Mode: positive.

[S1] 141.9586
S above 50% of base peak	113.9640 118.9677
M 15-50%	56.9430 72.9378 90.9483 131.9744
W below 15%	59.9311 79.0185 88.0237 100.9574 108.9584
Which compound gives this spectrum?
Reads as inorganic or metal-containing ion. Confidence 0.80. RT = 10.3 min

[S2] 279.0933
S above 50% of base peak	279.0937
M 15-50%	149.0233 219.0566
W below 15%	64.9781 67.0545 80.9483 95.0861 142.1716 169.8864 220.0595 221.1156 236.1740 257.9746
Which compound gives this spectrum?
Ion formula C18H16OP+; adduct and structure open. This scan alone may not settle the call. RT = 10.3 min

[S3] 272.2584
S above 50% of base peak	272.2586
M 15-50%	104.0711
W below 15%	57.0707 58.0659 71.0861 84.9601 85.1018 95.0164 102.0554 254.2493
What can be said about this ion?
Tentatively 2-(Dodecyldimethylammonio)acetate, CCCCCCCCCCCC[N+](C)(C)CC(=O)[O-] or a related isomer (C16H33NO2, [M+H]+). Class: Carboxylic acids and derivatives. Confidence 0.50. RT = 10.4 min.
Peaks: 272.2586 = C16H34NO2+ (precursor); 254.2493 = C16H32NO+ loss of H2O; 104.0711 = C4H10NO2+; 102.0554 = C4H8NO2+; 85.1018 = C6H13+; 71.0861 = C5H11+; 58.0659 = C3H8N+; 57.0707 = C4H9+
Candidates for C16H33NO2 [M+H]+, with the chance of each: 2-(Dodecyldimethylammonio)acetate, CCCCCCCCCCCC[N+](C)(C)CC(=O)[O-] (0.49); something else (0.51)

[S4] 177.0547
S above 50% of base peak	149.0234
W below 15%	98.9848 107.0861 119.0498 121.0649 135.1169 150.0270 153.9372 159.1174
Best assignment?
Best ion formula, uncertain: C10H9O3+. The call may need more than this one scan. Confidence 0.84. RT = 10.4 min.
Peaks: 149.0234 = C8H5O3+ loss of C2H4; 121.0649 = C8H9O+ loss of C2O2; 119.0498 = C8H7O+ loss of C2H2O2
Candidates for C10H10O4 [M+H-H2O]+, with the chance of each: Monoethyl phthalate, CCOC(=O)c1ccccc1C(=O)O (0.32); something else (0.68)

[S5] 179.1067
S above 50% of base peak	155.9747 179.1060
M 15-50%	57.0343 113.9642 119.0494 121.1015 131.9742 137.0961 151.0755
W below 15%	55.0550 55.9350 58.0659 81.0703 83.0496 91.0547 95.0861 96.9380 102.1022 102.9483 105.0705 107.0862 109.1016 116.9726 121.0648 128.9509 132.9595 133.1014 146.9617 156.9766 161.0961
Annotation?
C11H15O2+; most likely C11H14O2 as [M+H]+. No structure assigned. RT = 10.4 min

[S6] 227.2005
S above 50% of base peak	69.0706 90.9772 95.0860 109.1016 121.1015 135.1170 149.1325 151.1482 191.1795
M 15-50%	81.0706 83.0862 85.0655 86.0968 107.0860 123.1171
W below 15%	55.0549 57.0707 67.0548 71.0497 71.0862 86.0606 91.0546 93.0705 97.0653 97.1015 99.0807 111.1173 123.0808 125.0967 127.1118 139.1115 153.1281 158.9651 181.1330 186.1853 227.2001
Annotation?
Losses from the precursor: 2 H2O to 191.1795. Fragments with one fitting formula: 153.1281 C10H17O+, 151.1482 C11H19+, 127.1118 C8H15O+, 125.0967 C8H13O+, 123.1171 C9H15+, 111.1173 C8H15+, 109.1016 C8H13+, 99.0807 C6H11O+, 97.1015 C7H13+, 97.0653 C6H9O+, 95.0860 C7H11+, 85.0655 C5H9O+, 83.0862 C6H11+, 81.0706 C6H9+, 71.0862 C5H11+, 71.0497 C4H7O+, 69.0706 C5H9+, 67.0548 C5H7+, 57.0707 C4H9+, 55.0549 C4H7+. RT = 10.4 min

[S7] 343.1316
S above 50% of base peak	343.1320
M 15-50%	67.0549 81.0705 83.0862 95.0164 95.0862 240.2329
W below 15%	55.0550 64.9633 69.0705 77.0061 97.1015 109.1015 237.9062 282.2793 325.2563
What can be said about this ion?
Formula candidates: C15H23N2O5S+, score 0.16. Fragments with one fitting formula: 109.1015 C8H13+, 97.1015 C7H13+, 95.0862 C7H11+, 83.0862 C6H11+, 81.0705 C6H9+, 69.0705 C5H9+, 67.0549 C5H7+, 55.0550 C4H7+. RT = 10.5 min

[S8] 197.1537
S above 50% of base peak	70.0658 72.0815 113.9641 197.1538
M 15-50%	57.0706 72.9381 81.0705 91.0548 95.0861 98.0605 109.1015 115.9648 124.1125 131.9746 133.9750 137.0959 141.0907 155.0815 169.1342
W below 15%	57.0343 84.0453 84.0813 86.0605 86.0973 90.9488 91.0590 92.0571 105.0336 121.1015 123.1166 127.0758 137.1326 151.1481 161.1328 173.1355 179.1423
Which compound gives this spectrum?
Losses from the precursor: 2 H2O to 161.1328, CH2O2 to 151.1481, C4H8 to 141.0907, C2H4O2 to 137.1326. Fragments with one fitting formula: 169.1342 C9H17N2O+, 151.1481 C11H19+, 137.1326 C10H17+, 127.0758 C7H11O2+, 124.1125 C8H14N+, 121.1015 C9H13+, 109.1015 C8H13+, 95.0861 C7H11+, 81.0705 C6H9+, 57.0706 C4H9+, 57.0343 C3H5O+. RT = 10.5 min

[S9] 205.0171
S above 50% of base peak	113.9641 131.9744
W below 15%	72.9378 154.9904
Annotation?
Reads as inorganic or metal-containing ion. Confidence 0.80. RT = 10.5 min

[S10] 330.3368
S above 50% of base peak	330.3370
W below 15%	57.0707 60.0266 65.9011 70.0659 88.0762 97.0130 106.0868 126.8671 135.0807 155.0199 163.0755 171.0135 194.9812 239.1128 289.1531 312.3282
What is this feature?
Ion formula C20H44NO2+; adduct and structure open. RT = 10.5 min

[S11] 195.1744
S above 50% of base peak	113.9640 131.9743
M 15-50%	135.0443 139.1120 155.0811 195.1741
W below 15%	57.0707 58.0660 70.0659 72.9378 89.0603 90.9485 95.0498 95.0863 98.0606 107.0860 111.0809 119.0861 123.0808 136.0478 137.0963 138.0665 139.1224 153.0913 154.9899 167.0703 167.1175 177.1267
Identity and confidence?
Losses from the precursor: C4H8 to 139.1120. Fragments with one fitting formula: 139.1120 C9H15O+, 137.0963 C9H13O+, 111.0809 C7H11O+, 95.0498 C6H7O+, 57.0707 C4H9+. RT = 10.5 min

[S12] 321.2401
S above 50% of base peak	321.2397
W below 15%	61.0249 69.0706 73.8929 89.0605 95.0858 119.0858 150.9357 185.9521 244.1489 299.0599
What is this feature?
Best ion formula, uncertain: C18H34NaO3+. The call may need more than this one scan. RT = 10.5 min

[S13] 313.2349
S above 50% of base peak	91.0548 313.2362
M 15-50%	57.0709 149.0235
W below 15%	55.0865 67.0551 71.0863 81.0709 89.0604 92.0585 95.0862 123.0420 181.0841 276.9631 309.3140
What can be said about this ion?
Formula candidates: C16H34NaO4+, score 0.10. Fragments with one fitting formula: 95.0862 C7H11+, 91.0548 C7H7+, 89.0604 C4H9O2+, 71.0863 C5H11+. RT = 10.6 min

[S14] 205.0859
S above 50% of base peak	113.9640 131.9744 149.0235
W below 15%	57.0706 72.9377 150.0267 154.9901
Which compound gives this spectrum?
Ion formula C12H13O3+; adduct and structure open. Much of the strong signal is not assigned to this ion. RT = 10.6 min

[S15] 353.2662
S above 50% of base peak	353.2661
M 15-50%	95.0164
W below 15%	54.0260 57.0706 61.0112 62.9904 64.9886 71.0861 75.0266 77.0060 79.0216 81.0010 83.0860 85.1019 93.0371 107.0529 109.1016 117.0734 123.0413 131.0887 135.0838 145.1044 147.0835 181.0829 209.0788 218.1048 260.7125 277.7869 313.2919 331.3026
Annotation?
Fragments with one fitting formula: 109.1016 C8H13+, 85.1019 C6H13+, 83.0860 C6H11+, 71.0861 C5H11+, 57.0706 C4H9+. RT = 10.6 min

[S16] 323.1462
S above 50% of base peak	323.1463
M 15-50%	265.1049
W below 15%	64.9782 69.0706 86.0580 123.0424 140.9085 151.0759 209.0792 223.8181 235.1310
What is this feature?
Best ion formula, uncertain: C15H24NaO6+. Confidence 0.85. RT = 10.8 min.
Peaks: 323.1463 = C15H24NaO6+ (precursor); 265.1049 = C12H18NaO5+ loss of C3H6O; 235.1310 = C12H20NaO3+ loss of C3H4O3; 209.0792 = C9H14NaO4+; 151.0759 = C9H11O2+; 123.0424 = C5H8NaO2+; 69.0706 = C5H9+

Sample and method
Acquired on: Q Exactive
Method: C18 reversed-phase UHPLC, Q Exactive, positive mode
Run type: blank
Project: Lab Serum Samples - No Phree Kit 020520
Tags: mouse, serum
MassIVE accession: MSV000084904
